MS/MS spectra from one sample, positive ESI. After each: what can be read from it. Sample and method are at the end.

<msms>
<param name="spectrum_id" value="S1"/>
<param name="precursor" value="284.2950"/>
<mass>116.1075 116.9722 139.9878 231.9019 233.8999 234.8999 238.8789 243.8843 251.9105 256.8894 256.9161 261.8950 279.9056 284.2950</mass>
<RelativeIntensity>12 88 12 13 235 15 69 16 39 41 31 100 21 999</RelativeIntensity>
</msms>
Reads as inorganic or metal-containing ion. (p = 0.80). RT 363 s.

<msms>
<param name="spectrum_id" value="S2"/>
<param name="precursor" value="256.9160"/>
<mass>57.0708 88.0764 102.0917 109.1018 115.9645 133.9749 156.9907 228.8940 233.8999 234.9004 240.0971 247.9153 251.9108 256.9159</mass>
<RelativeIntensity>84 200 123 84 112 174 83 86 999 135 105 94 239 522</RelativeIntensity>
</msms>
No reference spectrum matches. Formula: undetermined. RT 382 s.

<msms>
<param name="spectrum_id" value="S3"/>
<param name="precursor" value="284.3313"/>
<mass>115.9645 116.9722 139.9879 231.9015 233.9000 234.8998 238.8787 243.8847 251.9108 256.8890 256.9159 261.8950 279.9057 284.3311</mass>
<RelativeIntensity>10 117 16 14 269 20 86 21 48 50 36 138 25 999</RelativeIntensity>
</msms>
Reads as inorganic or metal-containing ion. (p = 0.80). RT 384 s.

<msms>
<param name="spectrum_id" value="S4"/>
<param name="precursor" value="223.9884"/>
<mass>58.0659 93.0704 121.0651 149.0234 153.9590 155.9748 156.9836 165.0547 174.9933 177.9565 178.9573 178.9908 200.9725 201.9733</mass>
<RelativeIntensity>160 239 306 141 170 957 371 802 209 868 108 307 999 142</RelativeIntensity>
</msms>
Reads as inorganic or metal-containing ion. A better scan would help confirm this. (p = 0.78). RT 365 s.

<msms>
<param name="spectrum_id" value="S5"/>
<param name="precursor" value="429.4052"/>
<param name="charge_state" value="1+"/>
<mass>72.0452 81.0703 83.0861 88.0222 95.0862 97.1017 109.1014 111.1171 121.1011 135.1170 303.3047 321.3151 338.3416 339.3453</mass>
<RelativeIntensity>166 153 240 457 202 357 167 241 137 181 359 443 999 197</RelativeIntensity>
<label>"C3H6NO+" "C6H9+" "C6H11+" "" "C7H11+" "C7H13+" "C8H13+" "C8H15+" "C9H13+" "C10H15+" "C22H39+ loss of C3H14N2O3" "C22H41O+ loss of C3H12N2O2" "C22H44NO+ loss of C3H9NO2" ""</label>
</msms>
Ion formula probably C25H53N2O3+. A better scan would help confirm this. (p = 0.76). RT 378 s.

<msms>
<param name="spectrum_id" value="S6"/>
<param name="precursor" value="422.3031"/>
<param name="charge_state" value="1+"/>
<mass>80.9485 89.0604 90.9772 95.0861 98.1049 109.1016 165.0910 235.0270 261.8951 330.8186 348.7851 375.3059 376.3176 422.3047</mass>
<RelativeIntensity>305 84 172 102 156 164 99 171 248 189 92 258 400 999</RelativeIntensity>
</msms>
Composition C23H45KNO3+; not identified further. Another ion of the same compound would help confirm this. RT 376 s.

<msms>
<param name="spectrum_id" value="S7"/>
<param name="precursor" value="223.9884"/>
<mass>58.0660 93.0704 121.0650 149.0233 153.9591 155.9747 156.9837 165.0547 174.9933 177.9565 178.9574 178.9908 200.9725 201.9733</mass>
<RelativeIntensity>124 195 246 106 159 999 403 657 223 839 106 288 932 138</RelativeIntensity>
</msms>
Reads as inorganic or metal-containing ion. A better scan would help confirm this. (p = 0.78). RT 388 s.

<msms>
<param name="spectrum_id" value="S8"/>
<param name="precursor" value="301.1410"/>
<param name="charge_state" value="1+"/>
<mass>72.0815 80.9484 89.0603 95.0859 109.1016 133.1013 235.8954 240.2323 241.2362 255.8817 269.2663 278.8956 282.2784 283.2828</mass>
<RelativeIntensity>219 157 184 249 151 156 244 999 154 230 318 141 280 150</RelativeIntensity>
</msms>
Ion formula probably C16H22NaO4+. RT 375 s.

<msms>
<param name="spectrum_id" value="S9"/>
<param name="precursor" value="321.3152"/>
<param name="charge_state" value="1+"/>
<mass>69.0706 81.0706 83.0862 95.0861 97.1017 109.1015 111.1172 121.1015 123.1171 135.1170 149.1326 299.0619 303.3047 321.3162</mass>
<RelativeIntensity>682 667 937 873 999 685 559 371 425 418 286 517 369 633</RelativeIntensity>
<label>"C5H9+" "C6H9+" "C6H11+" "C7H11+" "C7H13+" "C8H13+" "C8H15+" "C9H13+" "C9H15+ loss of C13H26O" "C10H15+ loss of C12H26O" "C11H17+ loss of C11H24O" "" "C22H39+ loss of H2O" "C22H41O+ precursor"</label>
</msms>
Composition C22H41O+; not identified further. A better scan would help confirm this. (p = 0.96). RT 364 s.

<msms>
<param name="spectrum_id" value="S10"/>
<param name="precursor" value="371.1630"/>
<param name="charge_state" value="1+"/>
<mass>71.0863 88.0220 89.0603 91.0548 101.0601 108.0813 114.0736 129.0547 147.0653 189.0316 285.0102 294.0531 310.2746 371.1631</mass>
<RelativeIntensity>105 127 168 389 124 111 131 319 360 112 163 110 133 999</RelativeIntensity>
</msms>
Likely magnesium adduct ion: MgC12H29NO10+. (p = 0.53). RT 378 s.

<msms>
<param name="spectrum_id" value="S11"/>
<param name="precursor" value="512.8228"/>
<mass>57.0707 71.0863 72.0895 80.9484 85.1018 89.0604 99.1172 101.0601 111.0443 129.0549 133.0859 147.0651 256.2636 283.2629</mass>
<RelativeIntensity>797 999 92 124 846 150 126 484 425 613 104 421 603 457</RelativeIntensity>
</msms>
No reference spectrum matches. Formula: undetermined. By mass alone: 129.0549 C6H9O3+, 111.0443 C6H7O2+, 101.0601 C5H9O2+, 99.1172 C7H15+, 89.0604 C4H9O2+, 85.1018 C6H13+, 71.0863 C5H11+. RT 383 s.

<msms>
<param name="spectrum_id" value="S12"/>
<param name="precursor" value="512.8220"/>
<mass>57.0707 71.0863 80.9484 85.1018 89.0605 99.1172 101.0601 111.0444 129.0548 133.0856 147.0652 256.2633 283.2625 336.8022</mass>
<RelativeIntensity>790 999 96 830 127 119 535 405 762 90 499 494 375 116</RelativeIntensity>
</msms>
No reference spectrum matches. Formula: undetermined. By mass alone: 129.0548 C6H9O3+, 111.0444 C6H7O2+, 101.0601 C5H9O2+, 99.1172 C7H15+, 89.0605 C4H9O2+, 85.1018 C6H13+, 71.0863 C5H11+. RT 371 s.

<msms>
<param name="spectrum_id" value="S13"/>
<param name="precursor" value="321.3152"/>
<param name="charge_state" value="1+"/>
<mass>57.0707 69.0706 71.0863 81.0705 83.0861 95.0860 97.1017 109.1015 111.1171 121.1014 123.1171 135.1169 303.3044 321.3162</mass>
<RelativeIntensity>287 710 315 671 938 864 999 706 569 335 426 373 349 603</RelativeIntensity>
<label>"C4H9+" "C5H9+" "C5H11+" "C6H9+" "C6H11+" "C7H11+" "C7H13+" "C8H13+" "C8H15+" "C9H13+" "C9H15+ loss of C13H26O" "C10H15+ loss of C12H26O" "C22H39+ loss of H2O" "C22H41O+ precursor"</label>
</msms>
Likely formula C22H42O2 ([M+H-H2O]+, ion C22H41O+). (p = 0.84). RT 386 s.

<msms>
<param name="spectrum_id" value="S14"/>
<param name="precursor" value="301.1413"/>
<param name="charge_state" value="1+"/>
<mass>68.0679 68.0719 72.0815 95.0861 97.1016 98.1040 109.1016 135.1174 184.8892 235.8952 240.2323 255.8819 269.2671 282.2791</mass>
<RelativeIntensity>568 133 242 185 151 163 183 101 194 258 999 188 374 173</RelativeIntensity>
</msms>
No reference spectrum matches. Formula: undetermined. By mass alone: 135.1174 C10H15+, 109.1016 C8H13+, 97.1016 C7H13+, 95.0861 C7H11+, 72.0815 C4H10N+. RT 361 s.

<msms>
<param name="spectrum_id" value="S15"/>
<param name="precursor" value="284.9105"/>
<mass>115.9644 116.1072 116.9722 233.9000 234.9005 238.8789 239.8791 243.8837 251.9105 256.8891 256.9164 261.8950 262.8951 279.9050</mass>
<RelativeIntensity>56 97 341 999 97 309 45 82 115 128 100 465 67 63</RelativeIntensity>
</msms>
Reads as inorganic or metal-containing ion. (p = 0.80). RT 368 s.

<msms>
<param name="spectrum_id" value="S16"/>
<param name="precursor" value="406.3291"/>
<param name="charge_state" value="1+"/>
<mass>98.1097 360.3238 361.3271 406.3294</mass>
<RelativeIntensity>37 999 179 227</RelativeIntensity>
<label>"" "C22H43NNaO+ loss of CH2O2" "" "C23H45NNaO3+ precursor"</label>
</msms>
Likely formula C23H45NO3 ([M+Na]+, ion C23H45NNaO3+). (p = 0.71). RT 376 s.
Structure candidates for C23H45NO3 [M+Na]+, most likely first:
Serinolamide A, CCCCCCCCCCCCCC=CCCC(=O)N(C)C(CO)COC 26%
11-(dodecanoylamino)undecanoic acid, CCCCCCCCCCCC(=O)NCCCCCCCCCCC(=O)O 4%
something else 70%

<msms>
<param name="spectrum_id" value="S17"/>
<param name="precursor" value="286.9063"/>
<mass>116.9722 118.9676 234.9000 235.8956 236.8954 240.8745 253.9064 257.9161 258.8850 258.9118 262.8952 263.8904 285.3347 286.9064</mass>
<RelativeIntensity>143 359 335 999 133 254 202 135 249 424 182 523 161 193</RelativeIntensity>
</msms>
Reads as inorganic or metal-containing ion. (p = 0.80). RT 380 s.

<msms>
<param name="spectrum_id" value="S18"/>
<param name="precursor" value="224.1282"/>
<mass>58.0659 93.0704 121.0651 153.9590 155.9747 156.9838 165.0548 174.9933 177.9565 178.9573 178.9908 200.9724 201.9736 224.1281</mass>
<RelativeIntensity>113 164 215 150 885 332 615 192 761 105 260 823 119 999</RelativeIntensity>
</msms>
Ion formula probably C12H18NO3+. Much of the strong signal is not assigned to this ion. RT 382 s.

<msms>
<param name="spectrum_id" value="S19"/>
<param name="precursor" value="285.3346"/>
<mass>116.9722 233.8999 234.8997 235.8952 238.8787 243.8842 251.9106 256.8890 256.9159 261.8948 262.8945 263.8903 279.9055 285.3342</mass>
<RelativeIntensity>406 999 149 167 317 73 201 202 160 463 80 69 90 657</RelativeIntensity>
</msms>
Reads as inorganic or metal-containing ion. (p = 0.80). RT 386 s.

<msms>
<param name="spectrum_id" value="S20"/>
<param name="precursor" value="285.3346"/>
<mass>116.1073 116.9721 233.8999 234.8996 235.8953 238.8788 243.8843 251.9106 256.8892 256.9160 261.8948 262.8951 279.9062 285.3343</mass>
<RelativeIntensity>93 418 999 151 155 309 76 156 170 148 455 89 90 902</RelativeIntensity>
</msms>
Reads as inorganic or metal-containing ion. (p = 0.80). RT 364 s.

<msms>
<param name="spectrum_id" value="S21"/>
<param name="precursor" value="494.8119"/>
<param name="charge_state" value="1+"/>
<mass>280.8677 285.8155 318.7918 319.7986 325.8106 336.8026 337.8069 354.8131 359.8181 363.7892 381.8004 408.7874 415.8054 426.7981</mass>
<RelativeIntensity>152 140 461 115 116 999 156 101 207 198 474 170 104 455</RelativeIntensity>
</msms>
Reads as inorganic or metal-containing ion. (p = 0.80). RT 379 s.

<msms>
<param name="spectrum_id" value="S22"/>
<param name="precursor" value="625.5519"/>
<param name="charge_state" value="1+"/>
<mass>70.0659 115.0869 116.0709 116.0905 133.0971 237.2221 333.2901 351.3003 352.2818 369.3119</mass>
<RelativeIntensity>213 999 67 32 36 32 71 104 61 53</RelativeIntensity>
<label>"C4H8N+" "C5H11N2O+" "C5H10NO2+" "" "" "" "C21H37N2O+" "C21H39N2O2+" "" "C21H41N2O3+"</label>
</msms>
Tentatively CCCCCCCCCCCCCCCC(=O)OC(CCCCCCCCCCCCC)CC(=O)NC(CCCN)C(=O)O or a related isomer (C37H72N2O5, [M+H]+). (p = 0.52). RT 384 s.
Structure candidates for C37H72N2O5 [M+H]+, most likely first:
CCCCCCCCCCCCCCCC(=O)OC(CCCCCCCCCCCCC)CC(=O)NC(CCCN)C(=O)O 42%
CCCCCCCCCCCCCCCC(=O)OC(CCCCCCCC)CCCCCCC(=O)NC(CCCN)C(=O)O 4%
something else 54%

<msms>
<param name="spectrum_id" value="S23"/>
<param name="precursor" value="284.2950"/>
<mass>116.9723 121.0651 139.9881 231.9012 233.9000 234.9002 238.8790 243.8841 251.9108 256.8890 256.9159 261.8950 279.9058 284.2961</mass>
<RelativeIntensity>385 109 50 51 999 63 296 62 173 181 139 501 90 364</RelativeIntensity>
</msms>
Reads as inorganic or metal-containing ion. (p = 0.80). RT 377 s.

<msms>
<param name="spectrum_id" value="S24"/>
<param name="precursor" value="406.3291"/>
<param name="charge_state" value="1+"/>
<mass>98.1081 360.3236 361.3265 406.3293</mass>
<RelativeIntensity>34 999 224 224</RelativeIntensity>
<label>"" "C22H43NNaO+ loss of CH2O2" "" "C23H45NNaO3+ precursor"</label>
</msms>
Likely formula C23H45NO3 ([M+Na]+, ion C23H45NNaO3+). (p = 0.71). RT 365 s.
Structure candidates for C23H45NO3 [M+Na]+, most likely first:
Serinolamide A, CCCCCCCCCCCCCC=CCCC(=O)N(C)C(CO)COC 26%
11-(dodecanoylamino)undecanoic acid, CCCCCCCCCCCC(=O)NCCCCCCCCCCC(=O)O 4%
something else 70%

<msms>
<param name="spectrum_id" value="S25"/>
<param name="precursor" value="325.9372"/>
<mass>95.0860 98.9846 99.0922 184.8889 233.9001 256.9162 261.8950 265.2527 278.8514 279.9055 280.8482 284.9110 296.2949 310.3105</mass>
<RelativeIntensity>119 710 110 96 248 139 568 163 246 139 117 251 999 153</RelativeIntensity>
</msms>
Reads as inorganic or metal-containing ion. (p = 0.80). RT 360 s.

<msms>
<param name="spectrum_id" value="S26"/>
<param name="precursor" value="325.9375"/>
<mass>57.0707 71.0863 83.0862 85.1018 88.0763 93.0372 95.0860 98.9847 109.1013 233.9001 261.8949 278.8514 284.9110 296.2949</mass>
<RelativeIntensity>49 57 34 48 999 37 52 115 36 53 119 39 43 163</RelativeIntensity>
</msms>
Reads as inorganic or metal-containing ion. A better scan would help confirm this. (p = 0.78). RT 382 s.

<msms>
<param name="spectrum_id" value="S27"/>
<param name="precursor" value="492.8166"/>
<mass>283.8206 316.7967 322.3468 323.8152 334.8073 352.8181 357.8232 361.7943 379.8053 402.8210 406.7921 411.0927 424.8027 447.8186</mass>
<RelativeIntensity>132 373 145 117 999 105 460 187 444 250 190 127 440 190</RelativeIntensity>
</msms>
Reads as inorganic or metal-containing ion. (p = 0.80). RT 383 s.

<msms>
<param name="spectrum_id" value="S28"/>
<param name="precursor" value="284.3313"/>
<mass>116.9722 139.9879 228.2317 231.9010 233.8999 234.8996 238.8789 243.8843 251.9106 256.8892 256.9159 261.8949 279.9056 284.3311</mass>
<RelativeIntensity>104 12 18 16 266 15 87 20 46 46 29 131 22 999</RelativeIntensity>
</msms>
Reads as inorganic or metal-containing ion. (p = 0.80). RT 361 s.

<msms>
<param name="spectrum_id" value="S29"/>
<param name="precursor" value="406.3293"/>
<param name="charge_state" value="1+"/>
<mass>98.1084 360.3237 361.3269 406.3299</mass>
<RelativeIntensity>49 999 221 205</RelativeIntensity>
<label>"" "C22H43NNaO+ loss of CH2O2" "" "C23H45NNaO3+ precursor"</label>
</msms>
Likely formula C23H45NO3 ([M+Na]+, ion C23H45NNaO3+). (p = 0.71). RT 387 s.
Structure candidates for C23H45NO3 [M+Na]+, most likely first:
Serinolamide A, CCCCCCCCCCCCCC=CCCC(=O)N(C)C(CO)COC 26%
something else 74%

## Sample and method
Species: Mus musculus
Instrument: Q Exactive Plus
Study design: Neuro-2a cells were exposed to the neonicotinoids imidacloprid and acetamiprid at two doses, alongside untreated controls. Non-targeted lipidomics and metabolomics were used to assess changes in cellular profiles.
Sample: dose: 0; treatment: untreated control; strain: Neuro-2a; material: cells
Dataset: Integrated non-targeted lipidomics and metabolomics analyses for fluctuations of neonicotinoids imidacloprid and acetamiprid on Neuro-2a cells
